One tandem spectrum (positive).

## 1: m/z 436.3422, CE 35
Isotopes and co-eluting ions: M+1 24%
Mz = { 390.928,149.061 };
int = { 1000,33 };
Best ion formula, uncertain: C26H46NO4+. Much of the strong signal is not assigned to this ion. Eluted at 18.0 min.

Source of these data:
Instrument: LTQ-FT (Thermo Fisher Scientific)
Run details: a blank or control run
Dataset: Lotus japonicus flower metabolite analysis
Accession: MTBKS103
